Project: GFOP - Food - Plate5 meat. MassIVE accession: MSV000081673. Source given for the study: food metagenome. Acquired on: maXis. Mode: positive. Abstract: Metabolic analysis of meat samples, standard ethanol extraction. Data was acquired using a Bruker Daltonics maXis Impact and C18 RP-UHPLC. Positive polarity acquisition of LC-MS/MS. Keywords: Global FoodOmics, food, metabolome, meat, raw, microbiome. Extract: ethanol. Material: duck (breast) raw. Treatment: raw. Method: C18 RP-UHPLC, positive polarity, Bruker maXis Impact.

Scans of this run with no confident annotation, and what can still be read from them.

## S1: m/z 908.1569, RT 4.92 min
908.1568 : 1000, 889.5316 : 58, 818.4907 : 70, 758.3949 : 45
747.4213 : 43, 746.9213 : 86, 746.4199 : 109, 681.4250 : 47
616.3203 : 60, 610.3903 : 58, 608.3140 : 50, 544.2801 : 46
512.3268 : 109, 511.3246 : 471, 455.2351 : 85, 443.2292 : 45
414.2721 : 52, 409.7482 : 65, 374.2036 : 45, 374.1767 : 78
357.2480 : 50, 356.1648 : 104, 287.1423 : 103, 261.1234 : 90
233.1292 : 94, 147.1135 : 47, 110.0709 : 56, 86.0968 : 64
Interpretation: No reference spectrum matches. Formula: undetermined. By mass alone: 110.0709 C5H8N3+, 86.0968 C5H12N+.

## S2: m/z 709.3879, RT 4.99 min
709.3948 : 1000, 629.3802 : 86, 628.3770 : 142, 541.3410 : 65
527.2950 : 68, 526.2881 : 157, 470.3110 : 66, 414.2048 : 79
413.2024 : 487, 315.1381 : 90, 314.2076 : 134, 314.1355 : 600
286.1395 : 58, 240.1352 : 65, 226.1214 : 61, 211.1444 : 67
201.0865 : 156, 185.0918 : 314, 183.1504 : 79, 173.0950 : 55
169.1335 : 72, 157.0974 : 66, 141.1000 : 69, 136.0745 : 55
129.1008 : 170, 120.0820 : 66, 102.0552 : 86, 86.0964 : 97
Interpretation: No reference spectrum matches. Formula: undetermined. By mass alone: 169.1335 C9H17N2O+, 157.0974 C7H13N2O2+, 102.0552 C4H8NO2+, 86.0964 C5H12N+.

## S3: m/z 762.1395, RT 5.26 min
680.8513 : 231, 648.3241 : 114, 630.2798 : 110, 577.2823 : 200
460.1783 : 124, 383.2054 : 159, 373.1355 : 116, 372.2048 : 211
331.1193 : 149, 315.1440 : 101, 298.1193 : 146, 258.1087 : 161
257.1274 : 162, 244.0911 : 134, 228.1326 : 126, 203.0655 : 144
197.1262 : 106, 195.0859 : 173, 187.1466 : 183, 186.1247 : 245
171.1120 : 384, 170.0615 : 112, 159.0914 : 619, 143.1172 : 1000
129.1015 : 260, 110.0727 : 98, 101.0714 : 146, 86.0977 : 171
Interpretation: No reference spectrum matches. Formula: undetermined. By mass alone: 159.0914 C10H11N2+, 101.0714 C4H9N2O+.

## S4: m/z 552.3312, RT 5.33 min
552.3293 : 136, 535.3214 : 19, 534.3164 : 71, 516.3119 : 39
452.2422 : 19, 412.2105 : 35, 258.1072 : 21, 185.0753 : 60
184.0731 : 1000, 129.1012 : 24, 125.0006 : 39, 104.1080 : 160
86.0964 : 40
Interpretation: Tentatively the lipid LPC 18:2;O2 (C26H50NO9P, [M+H]+). (p = 0.89).
Assigned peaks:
- 86.0964 = C5H12N+
- 104.1080 = C5H14NO+
- 184.0731 = C5H15NO4P+
- 552.3293 = precursor

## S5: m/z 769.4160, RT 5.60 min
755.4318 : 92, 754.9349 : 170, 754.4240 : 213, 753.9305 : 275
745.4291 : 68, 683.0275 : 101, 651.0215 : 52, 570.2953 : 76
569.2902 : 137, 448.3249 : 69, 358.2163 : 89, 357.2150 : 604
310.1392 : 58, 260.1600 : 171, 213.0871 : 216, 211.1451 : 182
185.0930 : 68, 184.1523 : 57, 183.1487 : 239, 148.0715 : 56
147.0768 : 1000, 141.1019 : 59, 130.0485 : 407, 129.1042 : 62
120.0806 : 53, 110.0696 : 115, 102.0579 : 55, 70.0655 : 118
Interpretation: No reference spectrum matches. Formula: undetermined. By mass alone: 147.0768 C5H11N2O3+, 141.1019 C7H13N2O+, 120.0806 C8H10N+, 70.0655 C4H8N+.

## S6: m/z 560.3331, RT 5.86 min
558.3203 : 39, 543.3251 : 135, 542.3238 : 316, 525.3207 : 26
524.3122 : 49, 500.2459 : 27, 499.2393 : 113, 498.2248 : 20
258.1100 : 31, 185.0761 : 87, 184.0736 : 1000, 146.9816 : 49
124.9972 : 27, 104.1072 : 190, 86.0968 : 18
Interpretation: Likely the lipid LPC 20:4;O (C28H50NO8P, [M+H]+). (p = 0.79).
Assigned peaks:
- 104.1072 = C5H14NO+
- 184.0736 = C5H15NO4P+
- 524.3122 = C28H47NO6P+ loss of 2 H2O
- 542.3238 = C28H49NO7P+ loss of H2O

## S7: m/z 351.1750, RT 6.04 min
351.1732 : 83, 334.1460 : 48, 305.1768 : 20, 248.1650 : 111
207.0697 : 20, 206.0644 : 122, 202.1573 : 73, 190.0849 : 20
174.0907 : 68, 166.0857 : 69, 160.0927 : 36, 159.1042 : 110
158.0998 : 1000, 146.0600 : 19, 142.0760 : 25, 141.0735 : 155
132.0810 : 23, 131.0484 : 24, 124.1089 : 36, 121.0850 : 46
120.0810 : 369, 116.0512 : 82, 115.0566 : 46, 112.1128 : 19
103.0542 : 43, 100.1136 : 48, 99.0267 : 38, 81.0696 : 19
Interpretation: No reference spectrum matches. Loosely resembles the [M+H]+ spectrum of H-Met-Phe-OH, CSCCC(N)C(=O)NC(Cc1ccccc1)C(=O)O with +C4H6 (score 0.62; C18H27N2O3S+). Tentative formulas, best first: C18H27N2O3S+ 0.20. By mass alone: 120.0810 C8H10N+.

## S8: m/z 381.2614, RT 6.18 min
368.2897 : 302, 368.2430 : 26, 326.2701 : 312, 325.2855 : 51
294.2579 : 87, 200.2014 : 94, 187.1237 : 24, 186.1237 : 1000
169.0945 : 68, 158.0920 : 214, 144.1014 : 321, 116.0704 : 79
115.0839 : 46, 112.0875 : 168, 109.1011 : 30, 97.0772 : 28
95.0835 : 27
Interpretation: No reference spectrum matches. Formula: undetermined. By mass alone: 158.0920 C6H12N3O2+, 116.0704 C5H10NO2+.

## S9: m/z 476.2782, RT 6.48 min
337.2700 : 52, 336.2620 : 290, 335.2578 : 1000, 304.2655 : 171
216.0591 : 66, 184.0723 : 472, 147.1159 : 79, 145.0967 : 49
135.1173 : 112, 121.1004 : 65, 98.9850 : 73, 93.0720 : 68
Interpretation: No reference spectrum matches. Formula: undetermined. Neutral losses: C2H8NO4P to 335.2578. By mass alone: 135.1173 C10H15+.

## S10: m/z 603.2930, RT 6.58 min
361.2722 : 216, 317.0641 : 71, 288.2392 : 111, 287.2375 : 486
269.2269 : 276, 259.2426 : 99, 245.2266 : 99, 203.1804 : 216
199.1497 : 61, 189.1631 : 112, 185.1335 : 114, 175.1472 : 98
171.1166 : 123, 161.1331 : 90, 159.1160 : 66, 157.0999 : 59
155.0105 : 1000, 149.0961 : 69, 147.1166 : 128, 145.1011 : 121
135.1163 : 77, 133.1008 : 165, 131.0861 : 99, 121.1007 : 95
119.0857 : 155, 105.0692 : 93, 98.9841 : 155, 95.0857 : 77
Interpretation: Ion formula probably C29H48O11P+. (p = 0.73).
Assigned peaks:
- 95.0857 = C7H11+
- 98.9841 = H4O4P+
- 105.0692 = C8H9+
- 119.0857 = C9H11+
- 121.1007 = C9H13+
- 131.0861 = C10H11+
- 133.1008 = C10H13+
- 135.1163 = C10H15+
- 145.1011 = C11H13+
- 147.1166 = C11H15+
- 149.0961 = C10H13O+
- 155.0105 = C3H8O5P+
- 159.1160 = C12H15+
- 161.1331 = C12H17+
- 171.1166 = C13H15+
- 175.1472 = C13H19+
- 189.1631 = C14H21+
- 245.2266 = C18H29+
- 259.2426 = C19H31+
- 269.2269 = C20H29+
- 287.2375 = C20H31O+
- 317.0641 = C9H18O10P+
- 361.2722 = C23H37O3+

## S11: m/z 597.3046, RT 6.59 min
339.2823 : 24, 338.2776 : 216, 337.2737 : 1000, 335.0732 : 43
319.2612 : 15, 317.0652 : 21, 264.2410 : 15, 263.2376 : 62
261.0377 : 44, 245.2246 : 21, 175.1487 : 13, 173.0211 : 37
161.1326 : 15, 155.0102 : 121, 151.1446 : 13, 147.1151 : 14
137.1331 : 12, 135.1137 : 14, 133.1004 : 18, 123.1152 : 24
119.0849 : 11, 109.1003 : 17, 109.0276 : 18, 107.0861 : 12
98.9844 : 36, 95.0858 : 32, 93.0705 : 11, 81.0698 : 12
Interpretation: Tentatively the lipid LPI 18:2 (C27H49O12P, [M+H]+). (p = 0.67).
Assigned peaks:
- 155.0102 = C3H8O5P+
- 261.0377 = C6H14O9P+
- 263.2376 = C18H31O+
- 335.0732 = C9H20O11P+
- 337.2737 = C21H37O3+

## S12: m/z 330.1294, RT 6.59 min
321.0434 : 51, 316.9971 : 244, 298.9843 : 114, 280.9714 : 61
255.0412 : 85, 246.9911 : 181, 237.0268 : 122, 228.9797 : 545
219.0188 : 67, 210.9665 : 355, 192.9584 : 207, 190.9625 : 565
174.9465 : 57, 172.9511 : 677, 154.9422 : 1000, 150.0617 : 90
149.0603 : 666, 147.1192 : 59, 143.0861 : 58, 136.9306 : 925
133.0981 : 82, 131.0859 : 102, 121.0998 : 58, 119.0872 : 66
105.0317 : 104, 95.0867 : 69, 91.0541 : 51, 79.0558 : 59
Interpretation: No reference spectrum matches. Formula: undetermined. By mass alone: 143.0861 C11H11+, 131.0859 C10H11+, 91.0541 C7H7+.

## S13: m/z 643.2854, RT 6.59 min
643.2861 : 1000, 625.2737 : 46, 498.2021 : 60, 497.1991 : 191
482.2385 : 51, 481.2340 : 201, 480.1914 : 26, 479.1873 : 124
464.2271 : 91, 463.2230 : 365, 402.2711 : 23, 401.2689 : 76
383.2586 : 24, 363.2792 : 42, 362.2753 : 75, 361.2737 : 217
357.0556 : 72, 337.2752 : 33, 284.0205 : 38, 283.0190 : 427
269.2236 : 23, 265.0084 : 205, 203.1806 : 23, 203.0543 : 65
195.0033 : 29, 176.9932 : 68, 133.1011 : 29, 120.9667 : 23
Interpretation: Tentatively the lipid LPI 20:4 (C29H49O12P, [M+Na]+). (p = 0.56).
Assigned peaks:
- 133.1011 = C10H13+
- 176.9932 = C3H7NaO5P+
- 195.0033 = C3H9NaO6P+
- 203.0543 = C8H11O6+
- 265.0084 = C6H11NaO8P+
- 283.0190 = C6H13NaO9P+
- 357.0556 = C9H19NaO11P+
- 361.2737 = C23H37O3+
- 383.2586 = C25H35O3+
- 401.2689 = C25H37O4+
- 463.2230 = C23H37NaO6P+
- 625.2737 = C29H47NaO11P+ loss of H2O
- 643.2861 = precursor

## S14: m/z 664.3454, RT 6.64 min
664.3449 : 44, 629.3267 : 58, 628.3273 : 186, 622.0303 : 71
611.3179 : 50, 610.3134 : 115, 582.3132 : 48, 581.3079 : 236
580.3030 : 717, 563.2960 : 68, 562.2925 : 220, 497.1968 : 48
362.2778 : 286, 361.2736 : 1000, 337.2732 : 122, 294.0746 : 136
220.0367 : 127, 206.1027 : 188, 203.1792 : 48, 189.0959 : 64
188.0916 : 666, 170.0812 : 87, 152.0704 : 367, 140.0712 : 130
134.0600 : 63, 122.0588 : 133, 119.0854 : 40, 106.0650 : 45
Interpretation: Ion C31H55NO12P+, likely [M+H]+ of C31H54NO12P; structure open. (p = 0.81).
Assigned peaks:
- 106.0650 = C7H8N+
- 119.0854 = C9H11+
- 134.0600 = C8H8NO+
- 140.0712 = C7H10NO2+
- 152.0704 = C8H10NO2+
- 170.0812 = C8H12NO3+
- 188.0916 = C8H14NO4+
- 203.1792 = C15H23+
- 206.1027 = C8H16NO5+
- 220.0367 = C7H11NO5P+
- 294.0746 = C10H17NO7P+
- 337.2732 = C21H37O3+
- 361.2736 = C23H37O3+
- 562.2925 = C30H45NO7P+
- 580.3030 = C30H47NO8P+ loss of CH8O4
- 610.3134 = C31H49NO9P+ loss of 3 H2O
- 664.3449 = precursor
Chance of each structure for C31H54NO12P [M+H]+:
- CCCCCC=CCC=CCC=CCC=CCCCC(=O)OC(CO)COP(=O)(O)OCCNCC1(O)OCC(O)C(O)C1O (in silico): 0.13
- CCCCCC=CCC=CCC=CCC=CCCCC(=O)OCC(O)COP(=O)(O)OCCNCC1(O)OCC(O)C(O)C1O (in silico): 0.06
- other: 0.81

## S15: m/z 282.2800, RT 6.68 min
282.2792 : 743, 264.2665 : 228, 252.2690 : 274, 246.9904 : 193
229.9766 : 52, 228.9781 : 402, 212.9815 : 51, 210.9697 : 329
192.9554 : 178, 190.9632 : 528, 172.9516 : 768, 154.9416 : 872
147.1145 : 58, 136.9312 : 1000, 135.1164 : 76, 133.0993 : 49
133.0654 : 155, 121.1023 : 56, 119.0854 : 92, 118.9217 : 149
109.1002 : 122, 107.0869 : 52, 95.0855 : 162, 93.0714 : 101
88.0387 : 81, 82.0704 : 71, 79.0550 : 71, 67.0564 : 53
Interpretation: Ion formula probably C18H36NO+. Possibly formed in the source. Some main peaks are unassigned, so the spectrum may be mixed.
